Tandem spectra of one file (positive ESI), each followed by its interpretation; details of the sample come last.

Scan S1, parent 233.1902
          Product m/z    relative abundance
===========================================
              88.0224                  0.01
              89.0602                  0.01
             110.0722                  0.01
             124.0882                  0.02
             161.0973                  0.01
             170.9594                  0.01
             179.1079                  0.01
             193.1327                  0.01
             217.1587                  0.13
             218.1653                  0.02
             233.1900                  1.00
Tentative composition C16H25O+. It comes off at 300 s.
Fragment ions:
  217.1587 = C15H21O+ (loss of CH4)
  218.1653 = C15H22O+•
  233.1900 = C16H25O+ (precursor)
Structure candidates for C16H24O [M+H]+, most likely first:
  1-(3,5-ditert-butylphenyl)ethanone, CC(=O)c1cc(C(C)(C)C)cc(C(C)(C)C)c1, p=17%
  something else, p=83%

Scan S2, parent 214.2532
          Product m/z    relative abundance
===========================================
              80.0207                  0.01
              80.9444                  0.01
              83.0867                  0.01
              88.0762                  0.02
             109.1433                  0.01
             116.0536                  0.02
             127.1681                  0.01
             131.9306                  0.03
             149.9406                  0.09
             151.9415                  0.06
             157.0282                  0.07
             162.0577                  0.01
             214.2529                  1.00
Ion formula C14H32N+; adduct and structure open. This scan alone may not settle the call. It comes off at 305 s.

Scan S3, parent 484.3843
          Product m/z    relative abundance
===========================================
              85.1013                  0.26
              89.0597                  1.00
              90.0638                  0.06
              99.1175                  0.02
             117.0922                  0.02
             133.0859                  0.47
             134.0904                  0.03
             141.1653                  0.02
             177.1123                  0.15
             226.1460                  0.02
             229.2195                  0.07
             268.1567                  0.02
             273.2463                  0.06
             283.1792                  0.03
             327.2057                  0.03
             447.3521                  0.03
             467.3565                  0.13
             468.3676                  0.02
[M+NH4]+ of C24H50O8; a weak lead is CCCCCCCCCCOCCOCCOCCOCCOCCOCCOCCO or something close to it. Likely class: Organooxygen compounds. It comes off at 311 s.
Fragment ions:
  85.1013 = C6H13+
  89.0597 = C4H9O2+
  133.0859 = C6H13O3+
  177.1123 = C8H17O4+
  467.3565 = C24H51O8+ (loss of NH3)
Structure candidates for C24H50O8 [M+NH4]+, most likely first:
  CCCCCCCCCCOCCOCCOCCOCCOCCOCCOCCO, p=65%
  something else, p=35%

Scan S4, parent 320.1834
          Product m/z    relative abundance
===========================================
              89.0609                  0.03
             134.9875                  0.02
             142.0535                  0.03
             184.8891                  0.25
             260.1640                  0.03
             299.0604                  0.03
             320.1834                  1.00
Tentative composition C16H27NNaO4+. This scan alone may not settle the call. It comes off at 302 s.

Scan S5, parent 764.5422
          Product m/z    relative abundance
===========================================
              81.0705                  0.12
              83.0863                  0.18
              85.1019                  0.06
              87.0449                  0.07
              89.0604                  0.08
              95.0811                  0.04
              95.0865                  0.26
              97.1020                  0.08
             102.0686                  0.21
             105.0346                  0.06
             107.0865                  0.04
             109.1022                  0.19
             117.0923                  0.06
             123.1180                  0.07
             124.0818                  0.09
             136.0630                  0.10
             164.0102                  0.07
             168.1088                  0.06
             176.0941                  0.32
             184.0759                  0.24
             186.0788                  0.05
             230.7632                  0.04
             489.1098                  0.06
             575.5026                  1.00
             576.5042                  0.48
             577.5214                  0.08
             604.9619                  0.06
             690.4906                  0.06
Tentative composition C40H79NO10P+. It comes off at 306 s.
Fragment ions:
  81.0705 = C6H9+
  83.0863 = C6H11+
  85.1019 = C6H13+
  87.0449 = C4H7O2+
  95.0865 = C7H11+
  97.1020 = C7H13+
  107.0865 = C8H11+
  164.0102 = C4H7NO4P+
  184.0759 = C12H10NO+
  575.5026 = C37H67O4+ (loss of C3H12NO6P)
  577.5214 = C37H69O4+ (loss of C3H10NO6P)

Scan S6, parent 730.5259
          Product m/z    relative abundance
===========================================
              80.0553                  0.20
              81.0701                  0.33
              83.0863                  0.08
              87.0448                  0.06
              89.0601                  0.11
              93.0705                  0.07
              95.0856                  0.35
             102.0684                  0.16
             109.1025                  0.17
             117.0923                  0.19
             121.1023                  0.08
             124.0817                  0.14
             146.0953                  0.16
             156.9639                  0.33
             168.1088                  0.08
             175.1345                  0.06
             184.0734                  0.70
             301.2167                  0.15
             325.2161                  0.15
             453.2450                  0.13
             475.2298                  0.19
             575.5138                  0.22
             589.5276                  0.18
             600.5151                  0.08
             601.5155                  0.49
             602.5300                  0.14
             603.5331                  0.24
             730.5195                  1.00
Not annotated. It comes off at 308 s.

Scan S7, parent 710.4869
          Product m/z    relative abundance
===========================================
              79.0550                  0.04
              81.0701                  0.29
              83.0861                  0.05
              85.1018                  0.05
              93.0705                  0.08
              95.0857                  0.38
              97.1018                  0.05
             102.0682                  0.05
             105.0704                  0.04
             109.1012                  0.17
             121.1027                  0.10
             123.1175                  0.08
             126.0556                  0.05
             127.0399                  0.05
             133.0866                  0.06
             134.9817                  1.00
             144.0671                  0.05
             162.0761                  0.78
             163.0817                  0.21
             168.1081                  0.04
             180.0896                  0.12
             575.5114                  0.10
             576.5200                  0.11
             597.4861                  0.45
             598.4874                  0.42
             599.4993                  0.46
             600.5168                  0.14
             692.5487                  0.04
No annotation. It comes off at 306 s.

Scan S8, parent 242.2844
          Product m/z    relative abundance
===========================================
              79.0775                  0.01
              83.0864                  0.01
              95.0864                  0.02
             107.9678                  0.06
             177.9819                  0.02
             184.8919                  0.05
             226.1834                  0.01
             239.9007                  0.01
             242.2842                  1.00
Tentative composition C16H36N+. This scan alone may not settle the call. It comes off at 308 s.

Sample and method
Sample origin: Zea mays with Bacillus subtilis
Acquired on: Q-Exactive
Preparation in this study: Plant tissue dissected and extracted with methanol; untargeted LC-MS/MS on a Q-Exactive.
Treatment: Bacillus subtilis inoculation
Extract: methanol
Material: corn plant tissue
Project: Corn-Bacillus Interaction V
